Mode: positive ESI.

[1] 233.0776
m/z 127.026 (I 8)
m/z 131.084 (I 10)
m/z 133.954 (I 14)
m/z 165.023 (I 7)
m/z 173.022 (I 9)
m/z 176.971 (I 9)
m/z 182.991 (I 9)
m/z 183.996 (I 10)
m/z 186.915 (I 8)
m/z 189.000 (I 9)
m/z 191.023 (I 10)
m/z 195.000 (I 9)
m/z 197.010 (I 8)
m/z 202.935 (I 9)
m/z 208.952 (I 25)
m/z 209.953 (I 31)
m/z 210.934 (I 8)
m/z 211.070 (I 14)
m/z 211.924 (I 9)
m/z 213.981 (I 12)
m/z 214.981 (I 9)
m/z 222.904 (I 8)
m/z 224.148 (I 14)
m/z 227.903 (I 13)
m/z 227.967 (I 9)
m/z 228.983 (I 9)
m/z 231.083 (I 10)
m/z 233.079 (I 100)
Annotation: Low-mass fragments fit 131.084 C10H11+. Observed at 1.3 min.

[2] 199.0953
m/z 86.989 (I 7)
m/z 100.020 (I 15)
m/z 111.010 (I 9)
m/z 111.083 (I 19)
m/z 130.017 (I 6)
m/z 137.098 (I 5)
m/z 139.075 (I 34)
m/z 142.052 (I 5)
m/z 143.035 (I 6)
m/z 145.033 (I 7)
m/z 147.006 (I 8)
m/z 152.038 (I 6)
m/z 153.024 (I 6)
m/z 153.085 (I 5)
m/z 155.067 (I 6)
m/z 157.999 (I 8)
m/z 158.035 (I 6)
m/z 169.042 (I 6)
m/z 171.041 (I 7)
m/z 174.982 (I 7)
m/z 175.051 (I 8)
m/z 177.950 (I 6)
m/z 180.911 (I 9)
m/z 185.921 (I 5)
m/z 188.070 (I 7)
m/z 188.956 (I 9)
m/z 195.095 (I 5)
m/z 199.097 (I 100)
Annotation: Low-mass fragments fit 139.075 C8H11O2+. Observed at 1.3 min.

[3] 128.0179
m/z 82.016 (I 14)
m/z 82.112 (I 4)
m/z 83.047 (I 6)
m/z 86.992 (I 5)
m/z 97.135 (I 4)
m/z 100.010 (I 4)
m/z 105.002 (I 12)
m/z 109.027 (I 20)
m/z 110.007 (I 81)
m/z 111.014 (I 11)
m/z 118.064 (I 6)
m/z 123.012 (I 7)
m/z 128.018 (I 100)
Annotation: Neutral losses: H2O to 110.007. Observed at 1.4 min.

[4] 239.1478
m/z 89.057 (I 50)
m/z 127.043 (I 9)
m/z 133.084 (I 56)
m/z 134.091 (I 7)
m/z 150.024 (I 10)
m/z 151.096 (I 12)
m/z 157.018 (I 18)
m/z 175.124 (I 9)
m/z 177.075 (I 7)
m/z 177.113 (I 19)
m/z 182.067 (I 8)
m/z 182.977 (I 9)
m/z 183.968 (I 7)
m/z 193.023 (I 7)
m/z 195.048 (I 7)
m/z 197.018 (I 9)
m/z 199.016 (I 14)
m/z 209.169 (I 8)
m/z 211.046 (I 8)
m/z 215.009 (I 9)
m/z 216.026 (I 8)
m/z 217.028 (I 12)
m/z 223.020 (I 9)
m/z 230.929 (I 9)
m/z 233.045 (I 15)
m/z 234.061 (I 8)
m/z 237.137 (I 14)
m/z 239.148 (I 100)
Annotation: Ion formula probably C10H23O6+. The call may need more than this one scan. Much of the strong signal is not assigned to this ion. Observed at 1.5 min.

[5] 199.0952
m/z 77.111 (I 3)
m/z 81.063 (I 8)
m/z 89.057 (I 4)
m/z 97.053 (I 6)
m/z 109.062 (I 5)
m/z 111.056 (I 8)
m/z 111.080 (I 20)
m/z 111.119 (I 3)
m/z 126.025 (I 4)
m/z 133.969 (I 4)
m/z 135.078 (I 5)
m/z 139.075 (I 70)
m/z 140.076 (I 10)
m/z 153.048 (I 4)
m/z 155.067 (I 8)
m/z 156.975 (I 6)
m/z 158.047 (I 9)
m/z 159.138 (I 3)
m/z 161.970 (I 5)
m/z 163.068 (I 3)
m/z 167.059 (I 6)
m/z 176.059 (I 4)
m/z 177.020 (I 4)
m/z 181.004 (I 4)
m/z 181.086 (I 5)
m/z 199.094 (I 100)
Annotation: Neutral losses: C2H4O2 to 139.075. Low-mass fragments fit 111.080 C7H11O+. Formula candidates: C10H15O4+ (score 0.10, explains 23%). Observed at 1.8 min.

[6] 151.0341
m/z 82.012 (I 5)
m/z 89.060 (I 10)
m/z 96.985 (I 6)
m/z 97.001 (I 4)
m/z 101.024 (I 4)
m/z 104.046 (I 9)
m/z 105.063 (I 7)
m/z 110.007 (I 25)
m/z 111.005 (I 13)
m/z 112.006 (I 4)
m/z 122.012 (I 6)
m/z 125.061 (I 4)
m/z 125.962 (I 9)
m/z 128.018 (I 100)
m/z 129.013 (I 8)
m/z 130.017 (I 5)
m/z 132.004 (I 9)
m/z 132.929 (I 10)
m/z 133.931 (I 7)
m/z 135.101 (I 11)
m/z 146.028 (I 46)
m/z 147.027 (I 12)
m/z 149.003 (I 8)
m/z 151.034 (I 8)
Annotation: Likely magnesium adduct ion: MgC5H7N2O2+. Observed at 1.9 min.

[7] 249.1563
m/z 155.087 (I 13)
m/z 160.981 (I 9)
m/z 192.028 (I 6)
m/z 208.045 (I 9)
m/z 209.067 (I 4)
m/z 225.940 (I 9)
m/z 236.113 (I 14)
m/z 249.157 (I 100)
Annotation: The ion is C12H22N2NaO2+. Another ion of the same compound would help confirm this. Observed at 2.3 min.

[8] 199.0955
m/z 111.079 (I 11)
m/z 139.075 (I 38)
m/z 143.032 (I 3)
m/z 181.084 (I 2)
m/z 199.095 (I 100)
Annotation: Neutral losses: C2H4O2 to 139.075. Formula candidates: C10H15O4+ (score 0.81, explains 44%). The first would be C10H14O4 as [M+H]+. If C10H15O4+: assigned ions: 181.084 C10H13O3+, 139.075 C8H11O2+, 111.079 C7H11O+. Observed at 2.6 min.

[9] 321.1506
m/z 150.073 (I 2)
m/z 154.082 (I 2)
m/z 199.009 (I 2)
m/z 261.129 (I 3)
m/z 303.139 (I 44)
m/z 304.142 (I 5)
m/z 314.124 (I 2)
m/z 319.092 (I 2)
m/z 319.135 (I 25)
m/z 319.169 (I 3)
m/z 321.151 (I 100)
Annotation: Neutral losses: H2O to 303.139. Formula candidates: C18H25O3S+ (score 0.58, explains 40%). The first would be C18H24O3S as [M+H]+. If C18H25O3S+: fragment formulas: 303.139 C18H23O2S+, 261.129 C16H21OS+. Observed at 2.6 min.

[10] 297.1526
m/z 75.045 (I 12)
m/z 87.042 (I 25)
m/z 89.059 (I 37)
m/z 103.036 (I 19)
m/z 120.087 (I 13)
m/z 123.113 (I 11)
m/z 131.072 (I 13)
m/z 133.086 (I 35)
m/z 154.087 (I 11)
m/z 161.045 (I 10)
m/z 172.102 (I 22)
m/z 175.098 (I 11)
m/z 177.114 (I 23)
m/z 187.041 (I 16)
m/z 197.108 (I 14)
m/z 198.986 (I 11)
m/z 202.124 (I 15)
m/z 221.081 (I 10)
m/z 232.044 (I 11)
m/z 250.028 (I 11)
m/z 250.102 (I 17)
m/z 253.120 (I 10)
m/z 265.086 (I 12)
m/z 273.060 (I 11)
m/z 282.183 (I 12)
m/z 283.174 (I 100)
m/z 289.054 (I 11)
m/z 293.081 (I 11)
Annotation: Low-mass fragments fit 133.086 C6H13O3+, 89.059 C4H9O2+. Observed at 2.6 min.

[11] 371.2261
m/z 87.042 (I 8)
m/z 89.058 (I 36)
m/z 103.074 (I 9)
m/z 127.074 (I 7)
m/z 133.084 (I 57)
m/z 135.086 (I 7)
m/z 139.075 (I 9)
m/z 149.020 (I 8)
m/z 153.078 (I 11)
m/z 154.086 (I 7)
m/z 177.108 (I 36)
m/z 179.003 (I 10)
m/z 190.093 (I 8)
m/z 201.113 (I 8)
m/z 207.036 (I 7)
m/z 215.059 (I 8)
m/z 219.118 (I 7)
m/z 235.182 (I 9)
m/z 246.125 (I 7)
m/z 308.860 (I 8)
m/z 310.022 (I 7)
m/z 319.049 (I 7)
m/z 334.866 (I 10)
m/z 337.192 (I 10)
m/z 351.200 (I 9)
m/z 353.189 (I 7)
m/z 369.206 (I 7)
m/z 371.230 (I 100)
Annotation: Low-mass fragments fit 154.086 C8H12NO2+, 139.075 C8H11O2+, 103.074 C5H11O2+. Observed at 2.8 min.

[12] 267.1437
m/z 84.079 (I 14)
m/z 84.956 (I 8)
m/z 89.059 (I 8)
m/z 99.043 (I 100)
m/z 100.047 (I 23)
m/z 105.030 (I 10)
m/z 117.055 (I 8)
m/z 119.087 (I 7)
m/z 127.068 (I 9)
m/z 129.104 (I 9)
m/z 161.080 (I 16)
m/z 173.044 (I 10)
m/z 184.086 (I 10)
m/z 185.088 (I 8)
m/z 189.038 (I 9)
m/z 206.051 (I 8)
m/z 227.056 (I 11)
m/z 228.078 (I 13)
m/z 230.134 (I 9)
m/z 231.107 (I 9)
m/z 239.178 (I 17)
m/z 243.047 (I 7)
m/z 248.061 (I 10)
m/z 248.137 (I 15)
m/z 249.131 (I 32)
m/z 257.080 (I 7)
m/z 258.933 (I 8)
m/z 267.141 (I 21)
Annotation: Ion formula probably C11H23O7+. Observed at 2.8 min.
Ranked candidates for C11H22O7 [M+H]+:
  2-[2-(2-hydroxyethoxy)ethoxy]ethyl 4,5-dihydroxypentanoate, O=C(CCC(O)CO)OCCOCCOCCO (0.29)
  CC(C)(C)C(=O)OCC(O)C(O)C(O)C(O)CO (0.05)
  other (0.66)
Annotated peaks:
  m/z 89.059 C4H9O2+
  m/z 99.043 C5H7O2+
  m/z 117.055 C5H9O3+
  m/z 161.080 C7H13O4+
  m/z 249.131 C11H21O6+
  m/z 267.141 C11H23O7+ precursor

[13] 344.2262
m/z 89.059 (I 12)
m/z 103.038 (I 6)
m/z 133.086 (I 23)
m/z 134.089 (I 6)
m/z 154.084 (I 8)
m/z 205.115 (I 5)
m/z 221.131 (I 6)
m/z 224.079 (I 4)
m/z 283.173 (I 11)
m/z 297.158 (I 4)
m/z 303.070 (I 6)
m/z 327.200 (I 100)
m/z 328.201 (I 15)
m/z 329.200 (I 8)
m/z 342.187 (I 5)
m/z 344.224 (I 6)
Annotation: [M+NH4]+ of C14H30O8; best candidate, uncertain: heptaethylene glycol, OCCOCCOCCOCCOCCOCCOCCO. Observed at 2.9 min.
Ranked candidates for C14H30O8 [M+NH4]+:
  heptaethylene glycol, OCCOCCOCCOCCOCCOCCOCCO (0.57)
  other (0.43)
Annotated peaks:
  m/z 89.059 C4H9O2+
  m/z 103.038 C4H7O3+
  m/z 133.086 C6H13O3+
  m/z 154.084 C8H12NO2+
  m/z 283.173 C12H27O7+
  m/z 327.200 C14H31O8+
  m/z 344.224 C14H34NO8+ precursor

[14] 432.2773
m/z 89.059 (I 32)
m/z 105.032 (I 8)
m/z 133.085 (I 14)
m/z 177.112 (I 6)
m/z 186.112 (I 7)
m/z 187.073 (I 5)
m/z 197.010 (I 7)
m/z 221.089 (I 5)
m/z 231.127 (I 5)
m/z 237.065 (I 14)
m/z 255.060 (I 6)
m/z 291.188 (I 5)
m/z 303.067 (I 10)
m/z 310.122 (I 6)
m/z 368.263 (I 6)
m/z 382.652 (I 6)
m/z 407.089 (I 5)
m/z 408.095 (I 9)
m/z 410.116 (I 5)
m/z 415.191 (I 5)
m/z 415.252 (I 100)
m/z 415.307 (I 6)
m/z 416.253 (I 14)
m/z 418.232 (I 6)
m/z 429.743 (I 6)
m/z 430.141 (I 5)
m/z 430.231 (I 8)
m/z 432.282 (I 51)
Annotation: Low-mass fragments fit 133.085 C6H13O3+, 89.059 C4H9O2+. Observed at 3.1 min.

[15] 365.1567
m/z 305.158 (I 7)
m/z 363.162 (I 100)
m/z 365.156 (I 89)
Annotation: The ion is C14H30KO8+. Another ion of the same compound would help confirm this. Observed at 3.1 min.

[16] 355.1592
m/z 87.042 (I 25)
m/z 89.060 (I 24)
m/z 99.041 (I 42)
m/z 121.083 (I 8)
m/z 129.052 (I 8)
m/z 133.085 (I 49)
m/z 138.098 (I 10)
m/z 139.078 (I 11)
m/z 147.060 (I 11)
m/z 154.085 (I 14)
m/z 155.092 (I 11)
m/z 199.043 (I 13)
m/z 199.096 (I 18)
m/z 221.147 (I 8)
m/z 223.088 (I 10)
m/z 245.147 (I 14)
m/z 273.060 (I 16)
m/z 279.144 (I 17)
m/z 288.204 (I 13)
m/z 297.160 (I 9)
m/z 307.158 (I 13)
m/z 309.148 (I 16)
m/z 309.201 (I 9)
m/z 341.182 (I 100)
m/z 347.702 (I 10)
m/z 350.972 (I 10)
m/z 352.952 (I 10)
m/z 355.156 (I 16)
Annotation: Low-mass fragments fit 89.060 C4H9O2+. Observed at 3.2 min.

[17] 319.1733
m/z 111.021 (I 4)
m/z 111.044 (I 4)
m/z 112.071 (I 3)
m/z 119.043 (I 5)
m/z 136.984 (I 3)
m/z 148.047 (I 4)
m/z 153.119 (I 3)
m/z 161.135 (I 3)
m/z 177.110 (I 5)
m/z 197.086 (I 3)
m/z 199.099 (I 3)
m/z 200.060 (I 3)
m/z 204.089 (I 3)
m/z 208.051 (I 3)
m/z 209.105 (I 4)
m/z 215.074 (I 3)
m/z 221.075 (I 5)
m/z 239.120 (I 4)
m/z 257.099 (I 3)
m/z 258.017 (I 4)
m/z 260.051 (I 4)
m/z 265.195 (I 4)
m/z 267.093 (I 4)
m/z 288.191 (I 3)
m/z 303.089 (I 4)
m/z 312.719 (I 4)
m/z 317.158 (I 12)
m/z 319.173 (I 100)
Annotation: Low-mass fragments fit 111.044 C6H7O2+. Observed at 3.2 min.

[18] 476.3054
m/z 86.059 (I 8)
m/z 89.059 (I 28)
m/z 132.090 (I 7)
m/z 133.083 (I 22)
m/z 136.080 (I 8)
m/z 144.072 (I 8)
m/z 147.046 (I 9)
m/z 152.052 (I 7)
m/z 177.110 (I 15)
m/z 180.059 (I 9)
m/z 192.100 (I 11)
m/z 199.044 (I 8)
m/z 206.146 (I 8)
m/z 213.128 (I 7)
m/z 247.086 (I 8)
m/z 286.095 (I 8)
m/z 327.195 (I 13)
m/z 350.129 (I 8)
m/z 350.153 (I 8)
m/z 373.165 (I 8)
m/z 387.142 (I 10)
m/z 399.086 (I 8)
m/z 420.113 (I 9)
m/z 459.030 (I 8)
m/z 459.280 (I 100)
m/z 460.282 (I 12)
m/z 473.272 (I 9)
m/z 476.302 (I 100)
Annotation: Low-mass fragments fit 89.059 C4H9O2+, 86.059 C4H8NO+. Observed at 3.3 min.

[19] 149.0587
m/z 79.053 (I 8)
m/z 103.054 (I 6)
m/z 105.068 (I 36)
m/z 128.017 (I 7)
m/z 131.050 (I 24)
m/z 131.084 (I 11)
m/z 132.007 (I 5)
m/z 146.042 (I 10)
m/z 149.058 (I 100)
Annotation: Likely formula C9H8O2 ([M+H]+, ion C9H9O2+). Observed at 3.3 min.

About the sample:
Study organism: Sediment community
Acquired on: maXis
Study design: Standards and controls accompanying a study of the metabolome of Belizean sediment. The runs include pure compound standards, a resin blank and sediment extracts made with different solvents.
Method: maXis
Extract: methanol
Material: sediment extract
Title: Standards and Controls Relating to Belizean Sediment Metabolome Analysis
